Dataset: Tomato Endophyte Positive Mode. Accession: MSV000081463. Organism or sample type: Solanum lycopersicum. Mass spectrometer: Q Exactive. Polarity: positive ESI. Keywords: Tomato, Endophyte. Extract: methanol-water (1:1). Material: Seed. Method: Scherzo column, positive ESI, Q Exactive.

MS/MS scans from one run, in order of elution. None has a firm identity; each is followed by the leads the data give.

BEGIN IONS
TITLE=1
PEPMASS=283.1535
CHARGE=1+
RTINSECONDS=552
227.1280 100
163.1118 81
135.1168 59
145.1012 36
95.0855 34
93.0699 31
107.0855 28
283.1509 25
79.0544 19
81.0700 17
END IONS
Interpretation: Ion C15H23O5+, likely [M+H]+ of C15H22O5; structure open.
Peak assignments: 79.0544 C6H7+; 81.0700 C6H9+; 93.0699 C7H9+; 95.0855 C7H11+; 107.0855 C8H11+; 135.1168 C10H15+; 145.1012 C11H13+; 163.1118 C11H15O+; 227.1280 C12H19O4+; 283.1509 precursor

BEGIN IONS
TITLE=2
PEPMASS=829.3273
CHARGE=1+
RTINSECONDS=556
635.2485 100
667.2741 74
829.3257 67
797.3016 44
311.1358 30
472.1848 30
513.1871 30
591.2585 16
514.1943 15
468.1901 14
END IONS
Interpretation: [M+Na]+ of C41H50N4O13; a weak lead is C=CC1=C(C)C(Cc2[nH]c(C3c4[nH]c(Cc5[nH]c(C=O)c(C)c5CCOC5OC(CO)C(O)C(O)C5O)c(C)c4C(=O)C3C(=O)OC)c(CCC(=O)O)c2C)NC1=O or something close to it. Likely class: Tetrapyrroles and derivatives.
Structure candidates for C41H50N4O13 [M+Na]+, most likely first: C=CC1=C(C)C(Cc2[nH]c(C3c4[nH]c(Cc5[nH]c(C=O)c(C)c5CCOC5OC(CO)C(O)C(O)C5O)c(C)c4C(=O)C3C(=O)OC)c(CCC(=O)O)c2C)NC1=O, p=0.41; C=CC1=C(C)C(Cc2[nH]c(C3c4[nH]c(Cc5[nH]c(C=O)c(C)c5CCO)c(C)c4C(=O)C3C(=O)OC)c(CCC(=O)OC3OC(CO)C(O)C(O)C3O)c2C)NC1=O (in silico), p=0.03; other, p=0.56
Peak assignments: 667.2741 C35H40N4NaO8+; 797.3016 C40H46N4NaO12+; 829.3257 precursor

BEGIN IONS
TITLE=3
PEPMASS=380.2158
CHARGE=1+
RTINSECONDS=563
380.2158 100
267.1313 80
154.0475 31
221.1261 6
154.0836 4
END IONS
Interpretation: Ion C17H31N3NaO5+, likely [M+Na]+ of C17H31N3O5; structure open.
Peak assignments: 154.0475 C5H9NNaO3+; 154.0836 C6H13NNaO2+; 221.1261 C10H18N2NaO2+; 267.1313 C11H20N2NaO4+; 380.2158 precursor

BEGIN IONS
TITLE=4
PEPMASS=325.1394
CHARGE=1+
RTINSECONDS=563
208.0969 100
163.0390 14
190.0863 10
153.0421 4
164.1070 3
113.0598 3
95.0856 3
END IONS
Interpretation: Ion formula probably C15H21N2O6+.
Peak assignments: 163.0390 C9H7O3+; 190.0863 C11H12NO2+; 208.0969 C11H14NO3+

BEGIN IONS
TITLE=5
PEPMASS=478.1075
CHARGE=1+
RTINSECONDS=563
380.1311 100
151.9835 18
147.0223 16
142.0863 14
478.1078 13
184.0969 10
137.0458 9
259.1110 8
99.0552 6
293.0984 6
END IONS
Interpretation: Precursor loses H3PO4 to 380.1311. Small ions: 142.0863 C7H12NO2+, 137.0458 C5H5N4O+, 99.0552 C4H7N2O+.

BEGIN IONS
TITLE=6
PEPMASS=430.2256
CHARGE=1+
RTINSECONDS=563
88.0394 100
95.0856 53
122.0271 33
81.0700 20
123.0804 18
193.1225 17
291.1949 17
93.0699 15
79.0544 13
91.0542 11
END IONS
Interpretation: Ion C21H36NO6S+, likely [M+H]+ of C21H35NO6S; structure open.
Peak assignments: 79.0544 C6H7+; 81.0700 C6H9+; 88.0394 C3H6NO2+; 91.0542 C7H7+; 93.0699 C7H9+; 95.0856 C7H11+; 122.0271 C3H8NO2S+; 123.0804 C8H11O+; 193.1225 C12H17O2+; 291.1949 C18H27O3+

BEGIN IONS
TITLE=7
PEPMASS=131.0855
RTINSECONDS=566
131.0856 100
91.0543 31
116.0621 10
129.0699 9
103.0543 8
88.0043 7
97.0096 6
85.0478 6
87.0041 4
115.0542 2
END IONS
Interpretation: Ion C10H11+, likely [M+H-H2O]+ of C10H12O; structure open. This scan alone may not settle the call.
Structure candidates, most likely first: Dialin, C1=Cc2ccccc2CC1 as [M+H]+, p=0.06; 1,2,3,4-tetrahydronaphthalen-1-ol, OC1CCCc2ccccc21 as [M+H-H2O]+, p=0.05; other, p=0.89
Peak assignments: 91.0543 C7H7+; 103.0543 C8H7+; 115.0542 C9H7+; 116.0621 C9H8+•; 131.0856 precursor

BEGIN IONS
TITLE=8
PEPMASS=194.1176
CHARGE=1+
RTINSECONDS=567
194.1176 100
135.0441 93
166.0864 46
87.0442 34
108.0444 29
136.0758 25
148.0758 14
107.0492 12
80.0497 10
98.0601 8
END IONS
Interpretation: Ion C11H16NO2+, likely [M+H]+ of C11H15NO2; structure open.
Structure candidates, most likely first: isoproterenol, CC(C)NCC(O)c1ccc(O)c(O)c1 as [M+H-H2O]+, p=0.05; 2-phenyl-2-(propylamino)acetic acid, CCCNC(C(=O)O)c1ccccc1 as [M+H]+, p=0.05; 2-phenyl-2-(propan-2-ylamino)acetic acid, CC(C)NC(C(=O)O)c1ccccc1 as [M+H]+, p=0.03; other, p=0.87
Peak assignments: 80.0497 C5H6N+; 87.0442 C4H7O2+; 98.0601 C5H8NO+; 107.0492 C7H7O+; 108.0444 C6H6NO+; 135.0441 C8H7O2+; 136.0758 C8H10NO+; 148.0758 C9H10NO+; 166.0864 C9H12NO2+; 194.1176 precursor

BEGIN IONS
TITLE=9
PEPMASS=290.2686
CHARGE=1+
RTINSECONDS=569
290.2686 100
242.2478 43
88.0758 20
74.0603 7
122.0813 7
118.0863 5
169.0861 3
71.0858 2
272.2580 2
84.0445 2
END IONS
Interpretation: Ion formula probably C16H36NO3+.
Structure candidates for C16H36NO3 [M]+, most likely first: dodecyl-hydroxy-bis(2-hydroxyethyl)azanium, CCCCCCCCCCCC[N+](O)(CCO)CCO, p=0.43; other, p=0.57
Peak assignments: 71.0858 C5H11+; 74.0603 C3H8NO+; 84.0445 C4H6NO+; 88.0758 C4H10NO+; 118.0863 C5H12NO2+; 122.0813 C4H12NO3+; 242.2478 C15H32NO+; 272.2580 C16H34NO2+; 290.2686 precursor

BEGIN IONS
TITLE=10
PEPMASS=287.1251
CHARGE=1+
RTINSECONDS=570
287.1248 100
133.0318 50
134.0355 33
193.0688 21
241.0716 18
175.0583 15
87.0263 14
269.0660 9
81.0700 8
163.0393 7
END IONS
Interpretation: Small ions: 81.0700 C6H9+.

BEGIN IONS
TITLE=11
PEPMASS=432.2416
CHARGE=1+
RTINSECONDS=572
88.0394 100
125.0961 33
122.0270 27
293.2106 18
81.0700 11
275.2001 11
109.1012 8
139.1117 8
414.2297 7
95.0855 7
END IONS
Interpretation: Ion formula probably C21H38NO6S+.
Peak assignments: 81.0700 C6H9+; 88.0394 C3H6NO2+; 95.0855 C7H11+; 109.1012 C8H13+; 122.0270 C3H8NO2S+; 125.0961 C8H13O+; 139.1117 C9H15O+; 275.2001 C18H27O2+; 293.2106 C18H29O3+; 414.2297 C21H36NO5S+

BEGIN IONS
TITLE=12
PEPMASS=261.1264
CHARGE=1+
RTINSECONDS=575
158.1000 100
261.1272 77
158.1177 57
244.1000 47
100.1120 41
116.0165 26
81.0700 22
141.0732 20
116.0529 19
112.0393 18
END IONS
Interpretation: [M+H]+ of C11H20N2O3S; a weak lead is 2-[(2-pentyl-1,3-thiazolidine-4-carbonyl)amino]acetic acid, CCCCCC1NC(C(=O)NCC(=O)O)CS1 or something close to it. Likely class: Carboxylic acids and derivatives.
Structure candidates for C11H20N2O3S [M+H]+, most likely first: 2-[(2-pentyl-1,3-thiazolidine-4-carbonyl)amino]acetic acid, CCCCCC1NC(C(=O)NCC(=O)O)CS1, p=0.65; other, p=0.35
Peak assignments: 81.0700 C6H9+; 100.1120 C6H14N+; 112.0393 C5H6NO2+; 116.0165 C4H6NOS+; 116.0529 C5H10NS+; 141.0732 C8H13S+; 158.1000 C8H16NS+; 158.1177 C8H16NO2+; 244.1000 C11H18NO3S+; 261.1272 precursor

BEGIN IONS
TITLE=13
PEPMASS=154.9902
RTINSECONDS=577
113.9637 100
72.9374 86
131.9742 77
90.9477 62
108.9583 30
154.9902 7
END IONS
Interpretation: Likely inorganic or metal-containing ion.

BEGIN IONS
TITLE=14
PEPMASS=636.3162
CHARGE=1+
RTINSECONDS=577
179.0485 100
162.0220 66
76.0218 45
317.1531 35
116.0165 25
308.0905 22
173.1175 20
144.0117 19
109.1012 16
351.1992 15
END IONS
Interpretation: Ion C28H50N3O11S+, likely [M+H]+ of C28H49N3O11S; structure open. Likely class: Carboxylic acids and derivatives.
Peak assignments: 76.0218 C2H6NS+; 109.1012 C8H13+; 116.0165 C4H6NOS+; 144.0117 C5H6NO2S+; 162.0220 C5H8NO3S+; 173.1175 C9H17O3+; 351.1992 C20H31O3S+

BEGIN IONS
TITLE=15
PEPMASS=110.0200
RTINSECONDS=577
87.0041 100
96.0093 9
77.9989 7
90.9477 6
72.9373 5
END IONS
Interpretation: Likely magnesium adduct ion: MgC2H4N3O+. This scan alone may not settle the call.
